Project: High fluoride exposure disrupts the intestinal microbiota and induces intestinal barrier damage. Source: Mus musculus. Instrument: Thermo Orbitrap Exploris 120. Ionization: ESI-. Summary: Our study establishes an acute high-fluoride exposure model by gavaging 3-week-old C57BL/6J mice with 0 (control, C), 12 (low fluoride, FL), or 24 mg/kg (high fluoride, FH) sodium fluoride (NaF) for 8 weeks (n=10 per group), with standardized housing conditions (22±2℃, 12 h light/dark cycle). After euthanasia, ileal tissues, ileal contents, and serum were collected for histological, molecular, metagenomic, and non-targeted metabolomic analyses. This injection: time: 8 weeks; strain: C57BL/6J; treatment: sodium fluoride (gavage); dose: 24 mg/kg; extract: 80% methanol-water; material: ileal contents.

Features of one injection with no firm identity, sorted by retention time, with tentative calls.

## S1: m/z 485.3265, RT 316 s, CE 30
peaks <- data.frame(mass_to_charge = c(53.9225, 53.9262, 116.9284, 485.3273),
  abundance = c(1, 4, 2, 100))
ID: Composition C30H45O5-; not identified further. This ion alone may not settle the call.

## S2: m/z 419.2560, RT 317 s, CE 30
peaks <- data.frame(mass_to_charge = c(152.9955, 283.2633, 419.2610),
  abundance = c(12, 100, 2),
  annotation = c("C3H6O5P-", "C18H35O2-", NA))
ID: Tentatively CPA(18:0/0:0), CCCCCCCCCCCCCCCCCC(=O)OCC1COP(=O)(O)O1 or a related isomer (C21H41O6P, [M-H]-). Class: Glycerophospholipids.
Structure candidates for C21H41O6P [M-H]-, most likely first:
- CPA(18:0/0:0), CCCCCCCCCCCCCCCCCC(=O)OCC1COP(=O)(O)O1: 59%
- other: 41%

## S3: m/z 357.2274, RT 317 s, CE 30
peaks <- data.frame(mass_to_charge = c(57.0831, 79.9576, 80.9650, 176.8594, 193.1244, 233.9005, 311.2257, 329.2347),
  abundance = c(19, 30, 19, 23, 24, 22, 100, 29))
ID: Composition C19H33O6-; not identified further. A better scan would help confirm this.

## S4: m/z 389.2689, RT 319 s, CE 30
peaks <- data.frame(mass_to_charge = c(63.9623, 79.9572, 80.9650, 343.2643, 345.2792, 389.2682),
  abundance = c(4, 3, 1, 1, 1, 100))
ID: Composition C24H37O4-; not identified further. A better scan would help confirm this.

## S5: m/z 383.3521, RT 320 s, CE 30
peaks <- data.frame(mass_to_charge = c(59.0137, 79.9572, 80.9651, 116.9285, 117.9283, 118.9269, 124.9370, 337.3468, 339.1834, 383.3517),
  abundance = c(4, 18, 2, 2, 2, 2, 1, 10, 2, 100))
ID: Composition C24H47O3-; not identified further.

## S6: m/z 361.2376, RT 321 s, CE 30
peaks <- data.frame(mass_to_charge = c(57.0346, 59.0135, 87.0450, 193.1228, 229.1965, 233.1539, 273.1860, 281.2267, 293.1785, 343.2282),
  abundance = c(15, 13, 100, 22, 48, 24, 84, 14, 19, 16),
  annotation = c("C3H5O-", "C2H3O2-", "C4H7O2-", "C12H17O2-", "C17H25-", "C15H21O2-", "C18H25O2- (loss of C4H8O2)", "C21H29- (loss of CH4O4)", NA, "C22H31O3- (loss of H2O)"))
ID: Tentatively the lipid FA 22:5;O2 (C22H34O4, [M-H]-).

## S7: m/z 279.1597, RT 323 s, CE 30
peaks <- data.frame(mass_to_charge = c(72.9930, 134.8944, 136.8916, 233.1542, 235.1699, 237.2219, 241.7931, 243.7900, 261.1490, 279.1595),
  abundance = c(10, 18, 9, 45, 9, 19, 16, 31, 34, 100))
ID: Composition C16H23O4-; not identified further.

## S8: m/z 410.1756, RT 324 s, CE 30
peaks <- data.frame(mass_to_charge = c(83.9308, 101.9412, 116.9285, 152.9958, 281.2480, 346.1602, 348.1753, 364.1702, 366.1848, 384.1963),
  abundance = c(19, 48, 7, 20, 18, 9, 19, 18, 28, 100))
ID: Precursor loses CO2 to 366.1848, CH2O2 to 364.1702. No formula scored well. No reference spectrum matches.

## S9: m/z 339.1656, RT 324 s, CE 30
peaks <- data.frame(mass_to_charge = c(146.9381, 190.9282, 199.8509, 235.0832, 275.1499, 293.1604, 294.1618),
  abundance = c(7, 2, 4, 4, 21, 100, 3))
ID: Precursor loses CH2O2 to 293.1604, CH2O2 + H2O to 275.1499. Formula candidates: C14H27O9-, score 0.93. Under C14H27O9-: peaks explained: 293.1604 C13H25O7-, 275.1499 C13H23O6-. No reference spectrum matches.

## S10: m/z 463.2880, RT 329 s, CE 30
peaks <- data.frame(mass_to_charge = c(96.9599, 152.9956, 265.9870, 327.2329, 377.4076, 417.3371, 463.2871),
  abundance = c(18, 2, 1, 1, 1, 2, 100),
  annotation = c("HO4S-", NA, NA, "C22H31O2-", NA, NA, "C27H43O4S- (precursor)"))
ID: Ion formula probably C27H43O4S-. This ion alone may not settle the call.

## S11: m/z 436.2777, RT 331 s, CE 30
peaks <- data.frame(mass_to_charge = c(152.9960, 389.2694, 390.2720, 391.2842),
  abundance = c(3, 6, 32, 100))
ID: Composition C25H39O6-; not identified further. Class: Steroids and steroid derivatives. What was isolated is the M+1 isotope of that ion.

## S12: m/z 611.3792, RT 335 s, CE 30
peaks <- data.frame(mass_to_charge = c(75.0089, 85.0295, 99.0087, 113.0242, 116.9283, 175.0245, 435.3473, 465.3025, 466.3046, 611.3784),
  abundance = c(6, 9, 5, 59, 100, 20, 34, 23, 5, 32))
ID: Ion C33H55O10-, likely [M-H]- of C33H56O10; structure open.

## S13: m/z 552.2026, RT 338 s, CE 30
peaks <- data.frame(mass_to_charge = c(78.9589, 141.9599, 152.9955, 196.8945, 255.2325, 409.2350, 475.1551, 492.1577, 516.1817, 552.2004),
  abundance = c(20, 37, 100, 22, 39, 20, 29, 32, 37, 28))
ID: Precursor loses 2 H2O to 516.1817. Formula candidates: C23H39NO10PS-, score 0.08. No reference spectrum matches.

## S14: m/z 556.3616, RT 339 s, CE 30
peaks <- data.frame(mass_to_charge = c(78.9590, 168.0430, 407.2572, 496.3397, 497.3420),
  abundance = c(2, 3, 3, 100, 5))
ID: Precursor loses C2H4O2 to 496.3397. Formula candidates: C26H55NO9P-, score 0.67. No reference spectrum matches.

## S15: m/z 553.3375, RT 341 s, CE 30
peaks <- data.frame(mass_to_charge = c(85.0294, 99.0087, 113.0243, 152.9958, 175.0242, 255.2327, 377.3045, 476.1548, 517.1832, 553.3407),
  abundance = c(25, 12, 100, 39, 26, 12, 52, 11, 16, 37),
  annotation = c("C4H5O2-", "C4H3O3-", "C5H5O3-", NA, "C6H7O6-", "C16H31O2-", "C24H41O3-", NA, NA, "C30H49O9- (precursor)"))
ID: Ion formula probably C30H49O9-.

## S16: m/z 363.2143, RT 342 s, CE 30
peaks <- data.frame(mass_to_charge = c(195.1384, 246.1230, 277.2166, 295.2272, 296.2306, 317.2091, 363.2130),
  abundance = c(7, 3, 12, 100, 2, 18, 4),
  annotation = c("C12H19O2-", NA, "C18H29O2- (loss of CH3NaO3)", "C18H31O3- (loss of CHNaO2)", NA, "C18H30NaO3- (loss of CH2O2)", "C19H32NaO5- (precursor)"))
ID: Ion formula probably C19H32NaO5-. This ion alone may not settle the call.

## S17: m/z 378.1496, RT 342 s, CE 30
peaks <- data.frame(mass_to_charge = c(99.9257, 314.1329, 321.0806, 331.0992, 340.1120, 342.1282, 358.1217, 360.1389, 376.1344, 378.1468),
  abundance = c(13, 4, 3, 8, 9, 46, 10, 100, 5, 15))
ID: Precursor loses H2O to 360.1389, 2 H2O to 342.1282. Formula candidates: C26H20NO2-, score 0.79; C18H24N3O4S-, score 0.20. If right, neutral C26H21NO2, [M-H]-. Under C26H20NO2-: fragments: 360.1389 C26H18NO-, 342.1282 C26H16N-. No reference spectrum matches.

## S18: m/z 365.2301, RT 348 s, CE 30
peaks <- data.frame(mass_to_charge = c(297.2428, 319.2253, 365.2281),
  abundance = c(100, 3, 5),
  annotation = c("C18H33O3- (loss of CHNaO2)", NA, "C19H34NaO5- (precursor)"))
ID: Ion formula probably C19H34NaO5-. This ion alone may not settle the call.

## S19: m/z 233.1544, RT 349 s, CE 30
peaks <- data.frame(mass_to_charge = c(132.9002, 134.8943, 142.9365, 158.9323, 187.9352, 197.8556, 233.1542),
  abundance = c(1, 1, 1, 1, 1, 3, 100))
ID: Ion formula probably C15H21O2-. A better scan would help confirm this.

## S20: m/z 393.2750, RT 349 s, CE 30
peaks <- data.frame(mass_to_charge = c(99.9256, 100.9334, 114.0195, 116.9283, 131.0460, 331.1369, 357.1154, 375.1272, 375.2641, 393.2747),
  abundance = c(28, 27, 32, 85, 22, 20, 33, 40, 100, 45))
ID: Ion C22H37N2O4-, likely [M-H]- of C22H38N2O4; structure open. The spectrum may be mixed.

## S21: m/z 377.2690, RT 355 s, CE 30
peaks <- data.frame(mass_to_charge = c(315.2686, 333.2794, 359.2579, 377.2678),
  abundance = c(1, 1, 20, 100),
  annotation = c("C22H35O- (loss of CH2O3)", "C22H37O2- (loss of CO2)", "C23H35O3- (loss of H2O)", "C23H37O4- (precursor)"))
ID: Tentatively Meteneprost, C=C1CC(O)C(C=CC(O)C(C)(C)CCCC)C1CC=CCCCC(=O)O (C23H38O4, [M-H]-).
Structure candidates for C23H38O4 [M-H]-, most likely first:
- Meteneprost, C=C1CC(O)C(C=CC(O)C(C)(C)CCCC)C1CC=CCCCC(=O)O: 68%
- other: 32%

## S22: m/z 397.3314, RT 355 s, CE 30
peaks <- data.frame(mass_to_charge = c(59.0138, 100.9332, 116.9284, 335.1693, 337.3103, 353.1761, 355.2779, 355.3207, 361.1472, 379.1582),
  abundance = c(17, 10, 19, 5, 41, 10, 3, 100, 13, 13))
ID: Precursor loses C2H2O to 355.3207, C2H4O2 to 337.3103. Formula candidates: C24H45O4-, score 0.83. If right, neutral C24H46O4, [M-H]-. Under C24H45O4-: assigned ions: 355.3207 C22H43O3-, 337.3103 C22H41O2-, 59.0138 C2H3O2-. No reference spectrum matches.

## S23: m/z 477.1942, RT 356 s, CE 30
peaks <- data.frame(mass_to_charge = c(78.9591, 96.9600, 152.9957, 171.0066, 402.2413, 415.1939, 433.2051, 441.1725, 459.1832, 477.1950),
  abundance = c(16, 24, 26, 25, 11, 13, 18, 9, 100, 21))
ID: Precursor loses H2O to 459.1832, CO2 to 433.2051. No formula scored well. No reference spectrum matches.

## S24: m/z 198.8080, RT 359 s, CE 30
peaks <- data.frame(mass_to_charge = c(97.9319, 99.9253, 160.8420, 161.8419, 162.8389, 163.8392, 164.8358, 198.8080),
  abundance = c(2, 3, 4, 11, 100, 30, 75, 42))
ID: Likely inorganic or metal-containing ion.

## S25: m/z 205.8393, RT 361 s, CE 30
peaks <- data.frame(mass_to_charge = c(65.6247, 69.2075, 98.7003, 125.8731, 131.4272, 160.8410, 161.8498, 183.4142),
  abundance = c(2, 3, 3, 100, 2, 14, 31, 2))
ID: Likely inorganic or metal-containing ion.

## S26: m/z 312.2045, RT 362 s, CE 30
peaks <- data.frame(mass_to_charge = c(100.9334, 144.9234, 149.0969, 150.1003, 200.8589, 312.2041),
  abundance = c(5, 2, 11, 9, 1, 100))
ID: Composition C21H27O2-; not identified further. What was isolated is the M+1 isotope of that ion.

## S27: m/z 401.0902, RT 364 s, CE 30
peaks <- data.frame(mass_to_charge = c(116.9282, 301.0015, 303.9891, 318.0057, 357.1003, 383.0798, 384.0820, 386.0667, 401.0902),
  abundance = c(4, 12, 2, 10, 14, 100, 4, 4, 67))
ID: Precursor loses H2O to 383.0798, CO2 to 357.1003. Formula candidates: C17H21O9S-, score 0.56; C20H18ClN2O5-, score 0.14. If right, neutral C17H22O9S, [M-H]-. Under C17H21O9S-: fragment formulas: 383.0798 C17H19O8S-, 357.1003 C16H21O7S-, 301.0015 C11H9O8S-. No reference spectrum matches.

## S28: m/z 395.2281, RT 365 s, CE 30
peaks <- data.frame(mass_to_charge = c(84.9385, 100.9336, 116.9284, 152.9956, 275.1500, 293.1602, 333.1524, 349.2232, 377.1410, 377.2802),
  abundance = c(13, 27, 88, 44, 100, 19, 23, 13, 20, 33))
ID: No formula scored well. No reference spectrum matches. The spectrum may be mixed.

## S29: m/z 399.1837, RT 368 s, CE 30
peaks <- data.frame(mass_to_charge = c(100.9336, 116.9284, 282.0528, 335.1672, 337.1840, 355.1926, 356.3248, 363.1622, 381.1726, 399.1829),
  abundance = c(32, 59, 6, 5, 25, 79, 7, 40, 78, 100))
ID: Precursor loses H2O to 381.1726, 2 H2O to 363.1622. No formula scored well. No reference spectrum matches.

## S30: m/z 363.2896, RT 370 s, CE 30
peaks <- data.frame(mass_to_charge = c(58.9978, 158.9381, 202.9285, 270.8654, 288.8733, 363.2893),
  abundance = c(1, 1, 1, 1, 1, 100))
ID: Ion formula probably C23H39O3-.
